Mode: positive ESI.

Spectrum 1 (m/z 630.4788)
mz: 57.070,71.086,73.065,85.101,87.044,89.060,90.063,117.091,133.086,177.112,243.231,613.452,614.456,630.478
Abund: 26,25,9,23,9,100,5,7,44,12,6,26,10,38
ion: C4H9+,C5H11+,C4H9O+,C6H13+,C4H7O2+,C4H9O2+,-,C6H13O2+,C6H13O3+,C8H17O4+,C15H31O2+,C31H65O11+ (loss of NH3),-,C31H68NO11+ precursor
ID: Tentatively CCCCCCCCCCCOCCOCCOCCOCCOCCOCCOCCOCCOCCOCCO or a related isomer (C31H64O11, [M+NH4]+). Class: Organooxygen compounds. (p = 0.59). Retention time: 36.3 min.
Ranked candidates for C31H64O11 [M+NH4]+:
  CCCCCCCCCCCOCCOCCOCCOCCOCCOCCOCCOCCOCCOCCO 0.59
  not listed 0.41

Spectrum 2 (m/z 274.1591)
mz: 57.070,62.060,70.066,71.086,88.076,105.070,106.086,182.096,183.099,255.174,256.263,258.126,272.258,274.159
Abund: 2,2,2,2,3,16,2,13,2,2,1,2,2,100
ion: C4H9+,-,C4H8N+,C5H11+,-,C8H9+ (loss of C12H11N),-,C13H12N+ (loss of C7H8),-,-,-,C19H16N+ (loss of CH4),-,C20H20N+ precursor
ID: Ion C20H20N+, likely [M+H]+ of C20H19N; structure open. (p = 0.85). Retention time: 36.3 min.

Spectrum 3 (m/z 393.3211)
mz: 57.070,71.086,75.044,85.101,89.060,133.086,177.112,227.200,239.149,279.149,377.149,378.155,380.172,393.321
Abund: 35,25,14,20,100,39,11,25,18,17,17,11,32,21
ion: C4H9+,C5H11+,C3H7O2+,C6H13+,-,-,-,-,C10H23O6+ (loss of C11H22),-,-,-,-,C21H45O6+ precursor
ID: Ion C21H45O6+, likely [M+H]+ of C21H44O6; structure open. Class: Organooxygen compounds. (p = 0.79). Retention time: 36.3 min.
Ranked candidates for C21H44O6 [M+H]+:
  2-[2-[2-[2-(2-undecoxyethoxy)ethoxy]ethoxy]ethoxy]ethanol, CCCCCCCCCCCOCCOCCOCCOCCOCCO 0.19
  CCCCCCCC(C)CCOCCOCCOCCOCCOCCO 0.07
  CCCCCCCCC(C)COCCOCCOCCOCCOCCO 0.06
  CCCCCCCCCC(C)OCCOCCOCCOCCOCCO 0.06
  CCCCCCC(C)CCCOCCOCCOCCOCCOCCO 0.06
  not listed 0.56

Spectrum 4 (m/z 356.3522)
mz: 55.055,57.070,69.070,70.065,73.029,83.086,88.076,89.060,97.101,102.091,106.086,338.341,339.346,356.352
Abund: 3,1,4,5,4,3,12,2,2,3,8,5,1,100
ion: C4H7+,C4H9+,C5H9+,C4H8N+,C3H5O2+,C6H11+,C4H10NO+,-,C7H13+,C5H12NO+,C4H12NO2+,C22H44NO+ (loss of H2O),-,C22H46NO2+ precursor
ID: Tentatively n-oleyldiethanolamine, CCCCCCCCC=CCCCCCCCCN(CCO)CCO or a related isomer (C22H45NO2, [M+H]+). (p = 0.70). Retention time: 36.4 min.
Ranked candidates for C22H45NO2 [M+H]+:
  n-oleyldiethanolamine, CCCCCCCCC=CCCCCCCCCN(CCO)CCO 0.70
  not listed 0.30

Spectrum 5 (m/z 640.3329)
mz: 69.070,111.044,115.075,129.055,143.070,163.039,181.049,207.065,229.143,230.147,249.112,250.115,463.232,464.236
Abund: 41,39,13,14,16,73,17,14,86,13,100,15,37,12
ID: Low-mass fragments fit 69.070 C5H9+. Retention time: 36.4 min.

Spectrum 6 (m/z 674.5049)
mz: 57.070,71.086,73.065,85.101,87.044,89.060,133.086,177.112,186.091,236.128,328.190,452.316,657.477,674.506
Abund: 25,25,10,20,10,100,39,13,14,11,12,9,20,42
ion: C4H9+,C5H11+,C4H9O+,C6H13+,C4H7O2+,C4H9O2+,C6H13O3+,C8H17O4+,C12H12NO+,C13H18NO3+,C20H26NO3+,-,C33H69O12+ (loss of NH3),C33H72NO12+ precursor
ID: Tentatively CCCCCCCCCCCOCCOCCOCCOCCOCCOCCOCCOCCOCCOCCOCCO or a related isomer (C33H68O12, [M+NH4]+). Class: Organooxygen compounds. (p = 0.62). Retention time: 36.4 min.
Ranked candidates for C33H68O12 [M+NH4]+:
  CCCCCCCCCCCOCCOCCOCCOCCOCCOCCOCCOCCOCCOCCOCCO 0.62
  not listed 0.38

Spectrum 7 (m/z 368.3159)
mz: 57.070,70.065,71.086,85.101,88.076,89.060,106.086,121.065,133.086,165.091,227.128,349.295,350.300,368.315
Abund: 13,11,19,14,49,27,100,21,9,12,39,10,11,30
ion: C4H9+,C4H8N+,C5H11+,C6H13+,C4H10NO+,-,C4H12NO2+,C8H9O+,-,C10H13O2+,-,-,-,C22H42NO3+ precursor
ID: Ion formula probably C22H42NO3+. This spectrum alone may not be enough to confirm it. (p = 0.64). Retention time: 36.4 min.

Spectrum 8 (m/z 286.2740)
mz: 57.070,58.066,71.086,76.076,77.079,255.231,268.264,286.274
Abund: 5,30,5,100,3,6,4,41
ion: C4H9+,C3H8N+,C5H11+,C3H10NO+,-,C16H31O2+ (loss of CH5N),-,C17H36NO2+ precursor
ID: Tentatively N-(2-hydroxypropyl)tetradecanamide, CCCCCCCCCCCCCC(=O)NCC(C)O or a related isomer (C17H35NO2, [M+H]+). Class: Fatty Acyls. (p = 0.58). Retention time: 36.4 min.
Ranked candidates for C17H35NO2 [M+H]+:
  N-(2-hydroxypropyl)tetradecanamide, CCCCCCCCCCCCCC(=O)NCC(C)O 0.58
  not listed 0.42

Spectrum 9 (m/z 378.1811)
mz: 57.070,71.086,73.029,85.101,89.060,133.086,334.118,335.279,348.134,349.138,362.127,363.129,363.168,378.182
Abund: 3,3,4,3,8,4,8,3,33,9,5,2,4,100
ion: C4H9+,C5H11+,C3H5O2+,C6H13+,-,-,C19H16N3O3+ (loss of C3H8),-,C20H18N3O3+ (loss of C2H6),-,-,-,-,C22H24N3O3+ precursor
ID: Ion C22H24N3O3+, likely [M+H]+ of C22H23N3O3; structure open. (p = 0.76). Retention time: 36.4 min.

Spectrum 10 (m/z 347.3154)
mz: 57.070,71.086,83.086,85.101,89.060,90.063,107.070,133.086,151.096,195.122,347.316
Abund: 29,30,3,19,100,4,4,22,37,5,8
ion: C4H9+,C5H11+,-,C6H13+,-,-,C4H11O3+,-,C6H15O4+ (loss of C14H28),-,C20H43O4+ precursor
ID: Tentatively 2-[2-(2-tetradecoxyethoxy)ethoxy]ethanol, CCCCCCCCCCCCCCOCCOCCOCCO or a related isomer (C20H42O4, [M+H]+). Class: Organooxygen compounds. (p = 0.52). Retention time: 36.4 min.
Ranked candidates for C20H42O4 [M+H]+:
  2-[2-(2-tetradecoxyethoxy)ethoxy]ethanol, CCCCCCCCCCCCCCOCCOCCOCCO 0.41
  not listed 0.59

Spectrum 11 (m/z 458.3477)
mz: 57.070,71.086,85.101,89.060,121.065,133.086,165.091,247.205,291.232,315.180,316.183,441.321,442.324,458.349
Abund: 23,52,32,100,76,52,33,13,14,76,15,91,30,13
ion: C4H9+,C5H11+,C6H13+,-,C8H9O+,-,C10H13O2+,C17H27O+,-,C16H27O6+ (loss of C9H21N),-,C25H45O6+ (loss of NH3),-,C25H48NO6+ precursor
ID: Tentatively CCCCCCCCCc1ccc(OCCOCCOCCOCCOCCO)cc1 or a related isomer (C25H44O6, [M+NH4]+). Class: Benzene and substituted derivatives. (p = 0.51). Retention time: 36.4 min.
Ranked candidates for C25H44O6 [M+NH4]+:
  CCCCCCC(C)(C)c1ccc(OCCOCCOCCOCCOCCO)cc1 0.28
  CCCCCCCCCc1ccc(OCCOCCOCCOCCOCCO)cc1 0.14
  not listed 0.58

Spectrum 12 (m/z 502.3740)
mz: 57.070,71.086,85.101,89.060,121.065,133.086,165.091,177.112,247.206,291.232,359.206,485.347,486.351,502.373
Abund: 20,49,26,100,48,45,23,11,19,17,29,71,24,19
ion: C4H9+,C5H11+,C6H13+,-,C8H9O+,-,C10H13O2+,-,C17H27O+,-,C18H31O7+ (loss of C9H21N),C27H49O7+ (loss of NH3),-,C27H52NO7+ precursor
ID: Tentatively CCCCCCCCCc1ccc(OCCOCCOCCOCCOCCOCCO)cc1 or a related isomer (C27H48O7, [M+NH4]+). Class: Benzene and substituted derivatives. (p = 0.51). Retention time: 36.4 min.
Ranked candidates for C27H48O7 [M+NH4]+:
  CCCCCCC(C)(C)c1ccc(OCCOCCOCCOCCOCCOCCO)cc1 0.21
  CCCCCCCCCc1ccc(OCCOCCOCCOCCOCCOCCO)cc1 0.14
  not listed 0.65

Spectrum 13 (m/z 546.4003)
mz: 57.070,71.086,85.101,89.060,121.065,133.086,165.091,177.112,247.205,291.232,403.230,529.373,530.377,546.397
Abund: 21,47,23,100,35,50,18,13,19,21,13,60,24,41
ion: C4H9+,C5H11+,C6H13+,-,C8H9O+,-,C10H13O2+,-,C17H27O+,C19H31O2+,C20H35O8+ (loss of C9H21N),C29H53O8+ (loss of NH3),-,C29H56NO8+ precursor
ID: Tentatively CCCCCCCCCc1ccc(OCCOCCOCCOCCOCCOCCOCCO)cc1 (C29H52O8, [M+NH4]+). Class: Phenol ethers. (p = 0.55). Retention time: 36.4 min.
Ranked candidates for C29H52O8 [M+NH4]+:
  CCCCCCCCCc1ccc(OCCOCCOCCOCCOCCOCCOCCO)cc1 0.55
  CCCCCCC(C)(C)c1ccc(OCCOCCOCCOCCOCCOCCOCCO)cc1 0.09
  CCC(C)CCC(CC)c1ccc(OCCOCCOCCOCCOCCOCCOCCO)cc1 0.04
  not listed 0.32

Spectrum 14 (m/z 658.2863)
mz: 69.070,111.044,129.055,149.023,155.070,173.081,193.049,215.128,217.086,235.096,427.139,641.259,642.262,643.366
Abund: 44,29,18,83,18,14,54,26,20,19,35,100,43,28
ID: Neutral losses: NH3 to 641.259. Low-mass fragments fit 69.070 C5H9+. Retention time: 36.4 min.

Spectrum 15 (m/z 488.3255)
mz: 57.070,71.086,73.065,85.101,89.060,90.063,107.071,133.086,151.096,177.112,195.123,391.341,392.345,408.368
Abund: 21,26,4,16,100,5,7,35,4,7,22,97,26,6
ion: C4H9+,C5H11+,-,C6H13+,C4H9O2+,-,C4H11O3+,C6H13O3+,C6H15O4+,C8H17O4+,C8H19O5+,C22H47O5+ (loss of H3NO3S),-,-
ID: [M+NH4]+ of C22H46O8S; probably CCCCCCCCCCCCCCOCCOCCOCCOCCOS(=O)(=O)O or a near isomer. Class: Organic sulfuric acids and derivatives. (p = 0.72). Retention time: 36.4 min.
Ranked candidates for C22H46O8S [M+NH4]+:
  CCCCCCCCCCCCCCOCCOCCOCCOCCOS(=O)(=O)O 0.72
  not listed 0.28

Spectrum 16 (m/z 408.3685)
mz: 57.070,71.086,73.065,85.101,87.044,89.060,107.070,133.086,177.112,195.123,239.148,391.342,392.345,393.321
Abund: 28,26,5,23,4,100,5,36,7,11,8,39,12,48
ion: C4H9+,C5H11+,C4H9O+,C6H13+,C4H7O2+,-,C4H11O3+,-,-,C8H19O5+,-,C22H47O5+ (loss of NH3),-,-
ID: Tentatively 2-[2-[2-(2-tetradecoxyethoxy)ethoxy]ethoxy]ethanol, CCCCCCCCCCCCCCOCCOCCOCCOCCO or a related isomer (C22H46O5, [M+NH4]+). Class: Organooxygen compounds. (p = 0.52). Retention time: 36.5 min.
Ranked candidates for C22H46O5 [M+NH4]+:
  2-[2-[2-(2-tetradecoxyethoxy)ethoxy]ethoxy]ethanol, CCCCCCCCCCCCCCOCCOCCOCCOCCO 0.39
  not listed 0.61

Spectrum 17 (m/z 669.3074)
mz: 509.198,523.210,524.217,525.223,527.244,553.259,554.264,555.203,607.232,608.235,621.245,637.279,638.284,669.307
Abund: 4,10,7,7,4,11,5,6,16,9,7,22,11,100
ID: Neutral losses: CH4O to 637.279. Retention time: 36.5 min.

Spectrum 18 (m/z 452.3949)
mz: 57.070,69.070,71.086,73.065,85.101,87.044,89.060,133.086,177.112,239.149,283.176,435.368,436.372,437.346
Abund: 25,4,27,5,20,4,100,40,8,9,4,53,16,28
ion: C4H9+,-,C5H11+,C4H9O+,C6H13+,-,-,-,-,C10H23O6+,-,C24H51O6+ (loss of NH3),-,-
ID: Tentatively CCCCCCCCCCCCCCOCCOCCOCCOCCOCCO or a related isomer (C24H50O6, [M+NH4]+). Class: Organooxygen compounds. (p = 0.52). Retention time: 36.5 min.
Ranked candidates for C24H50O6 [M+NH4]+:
  CCCCCCCCCCCCCCOCCOCCOCCOCCOCCO 0.33
  not listed 0.67

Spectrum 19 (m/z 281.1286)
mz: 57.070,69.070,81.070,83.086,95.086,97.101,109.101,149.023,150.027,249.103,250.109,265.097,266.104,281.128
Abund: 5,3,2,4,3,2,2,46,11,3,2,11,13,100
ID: Ion formula probably C17H17N2O2+. Retention time: 36.5 min.

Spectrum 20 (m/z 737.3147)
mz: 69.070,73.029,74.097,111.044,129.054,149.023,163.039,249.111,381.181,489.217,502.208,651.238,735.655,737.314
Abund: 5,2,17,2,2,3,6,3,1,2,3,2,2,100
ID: Low-mass fragments fit 74.097 C4H12N+, 73.029 C3H5O2+, 69.070 C5H9+. Retention time: 36.5 min.

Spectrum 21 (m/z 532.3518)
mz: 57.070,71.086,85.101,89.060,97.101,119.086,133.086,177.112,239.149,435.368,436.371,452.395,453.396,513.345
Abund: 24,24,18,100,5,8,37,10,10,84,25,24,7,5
ion: C4H9+,C5H11+,C6H13+,C4H9O2+,C7H13+,C9H11+,C6H13O3+,C8H17O4+,C10H23O6+,C24H51O6+ (loss of H3NO3S),-,-,-,-
ID: Tentatively CCCCCCCCCCCCCCOCCOCCOCCOCCOCCOS(=O)(=O)O or a related isomer (C24H50O9S, [M+NH4]+). Class: Organic sulfuric acids and derivatives. (p = 0.66). Retention time: 36.5 min.
Ranked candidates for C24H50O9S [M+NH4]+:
  CCCCCCCCCCCCCCOCCOCCOCCOCCOCCOS(=O)(=O)O 0.66
  not listed 0.34

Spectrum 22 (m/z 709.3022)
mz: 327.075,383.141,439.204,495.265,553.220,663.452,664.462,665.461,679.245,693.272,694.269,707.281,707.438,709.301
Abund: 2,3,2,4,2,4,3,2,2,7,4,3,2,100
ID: Unknown. Retention time: 36.5 min.

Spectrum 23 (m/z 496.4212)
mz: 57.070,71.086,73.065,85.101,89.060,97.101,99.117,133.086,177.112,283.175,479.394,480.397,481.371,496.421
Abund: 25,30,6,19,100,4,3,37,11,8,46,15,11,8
ion: C4H9+,C5H11+,C4H9O+,C6H13+,-,-,-,-,-,C12H27O7+,C26H55O7+ (loss of NH3),-,-,C26H58NO7+ precursor
ID: Tentatively 3,6,9,12,15,18-Hexaoxadotriacontan-1-ol, CCCCCCCCCCCCCCOCCOCCOCCOCCOCCOCCO or a related isomer (C26H54O7, [M+NH4]+). Class: Organooxygen compounds. (p = 0.52). Retention time: 36.5 min.
Ranked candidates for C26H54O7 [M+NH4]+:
  3,6,9,12,15,18-Hexaoxadotriacontan-1-ol, CCCCCCCCCCCCCCOCCOCCOCCOCCOCCOCCO 0.35
  not listed 0.65

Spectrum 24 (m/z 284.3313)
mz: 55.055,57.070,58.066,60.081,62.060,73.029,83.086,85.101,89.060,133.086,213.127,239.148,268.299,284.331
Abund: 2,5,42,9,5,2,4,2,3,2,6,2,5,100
ion: C4H7+,C4H9+,C3H8N+,C3H10N+,-,-,C6H11+,C6H13+ (loss of C13H29N),-,-,-,-,C18H38N+ (loss of CH4),C19H42N+ precursor
ID: Tentatively cetrimonium, CCCCCCCCCCCCCCCC[N+](C)(C)C or a related isomer (C19H42N, [M]+). Class: Organonitrogen compounds. (p = 0.62). Retention time: 36.5 min.
Ranked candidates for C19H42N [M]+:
  cetrimonium, CCCCCCCCCCCCCCCC[N+](C)(C)C 0.62
  trimethyl(4,8,12-trimethyltridecyl)azanium, CC(C)CCCC(C)CCCC(C)CCC[N+](C)(C)C 0.09
  not listed 0.29

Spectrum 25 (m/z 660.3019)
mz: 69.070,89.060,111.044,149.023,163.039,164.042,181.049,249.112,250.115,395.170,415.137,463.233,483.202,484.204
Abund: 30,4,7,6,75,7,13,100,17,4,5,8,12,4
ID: Low-mass fragments fit 69.070 C5H9+. Retention time: 36.5 min.

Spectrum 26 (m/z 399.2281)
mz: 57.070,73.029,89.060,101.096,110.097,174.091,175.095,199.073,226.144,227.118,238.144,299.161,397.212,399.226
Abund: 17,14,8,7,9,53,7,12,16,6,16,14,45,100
ion: C4H9+,C3H5O2+,-,C6H13O+,C7H12N+,C11H12NO+,-,C8H11N2O4+,C12H20NO3+ (loss of C11H11NO),C14H15N2O+ (loss of C9H16O3),C13H20NO3+ (loss of C10H11NO),-,-,C23H31N2O4+ precursor
ID: [M+H]+ of C23H30N2O4; probably Mitragynine, CCC1CN2CCc3c([nH]c4cccc(OC)c34)C2CC1C(=COC)C(=O)OC or a near isomer. (p = 0.89). Retention time: 36.5 min.
Ranked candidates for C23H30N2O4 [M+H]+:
  Mitragynine, CCC1CN2CCc3c([nH]c4cccc(OC)c34)C2CC1C(=COC)C(=O)OC 0.12
  not listed 0.88

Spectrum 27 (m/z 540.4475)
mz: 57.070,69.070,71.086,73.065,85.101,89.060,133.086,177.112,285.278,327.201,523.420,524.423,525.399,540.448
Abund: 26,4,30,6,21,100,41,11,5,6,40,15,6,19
ion: C4H9+,C5H9+,C5H11+,C4H9O+,C6H13+,-,-,-,C18H37O2+,C14H31O8+,C28H59O8+ (loss of NH3),-,-,C28H62NO8+ precursor
ID: Tentatively CCCCCCCCCCCCCCOCCOCCOCCOCCOCCOCCOCCO or a related isomer (C28H58O8, [M+NH4]+). Class: Organooxygen compounds. (p = 0.51). Retention time: 36.5 min.
Ranked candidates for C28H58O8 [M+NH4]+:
  CCCCCCCCCCCCCCOCCOCCOCCOCCOCCOCCOCCO 0.51
  not listed 0.49

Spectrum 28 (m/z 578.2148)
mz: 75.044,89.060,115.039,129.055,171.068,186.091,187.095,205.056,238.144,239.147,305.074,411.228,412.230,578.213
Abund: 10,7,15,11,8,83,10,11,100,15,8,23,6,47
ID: Low-mass fragments fit 115.039 C5H7O3+, 89.060 C4H9O2+, 75.044 C3H7O2+. Retention time: 36.5 min.

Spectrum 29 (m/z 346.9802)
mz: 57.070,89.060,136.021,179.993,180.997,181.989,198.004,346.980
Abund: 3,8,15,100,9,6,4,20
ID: Low-mass fragments fit 89.060 C4H9O2+. Retention time: 36.5 min.

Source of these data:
Sample origin: Mitragyna speciosa
Instrument: Q Exactive Plus
Strain: red vein
Material: leaf
Method: positive mode, Q Exactive Plus
Study: Mitragyna speciosa alkaloid fraction from MeOH crude extract
